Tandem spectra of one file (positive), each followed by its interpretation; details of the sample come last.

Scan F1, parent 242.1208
MZ 218.251 INT 81, MZ 190.984 INT 87, MZ 181.912 INT 82, MZ 106.096 INT 203, MZ 106.064 INT 999 <C7H8N+ (loss of C5H12O2S)>, MZ 79.053 INT 126
MZ 58.057 INT 79
Ion C12H20NO2S+, likely [M+H]+ of C12H19NO2S; structure open. RT 14 s.

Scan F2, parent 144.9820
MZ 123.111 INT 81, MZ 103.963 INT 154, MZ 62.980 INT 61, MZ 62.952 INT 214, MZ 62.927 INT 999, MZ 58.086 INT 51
Likely inorganic or metal-containing ion. RT 13 s.

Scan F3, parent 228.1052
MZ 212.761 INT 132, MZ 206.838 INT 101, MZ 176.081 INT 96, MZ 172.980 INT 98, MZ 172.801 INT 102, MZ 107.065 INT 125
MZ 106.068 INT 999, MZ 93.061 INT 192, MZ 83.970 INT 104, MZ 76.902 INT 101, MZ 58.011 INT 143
Ion C11H18NO2S+, likely [M+H]+ of C11H17NO2S; structure open. RT 27 s.

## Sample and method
Run details: run type: pooled QC; method: Q-TOF LC-MS/MS positive mode
Study: Metabolomics Workbench ST000330 - GNPS - Effects of Zinc on GI tract metabolites (Part 1: Esophagus)
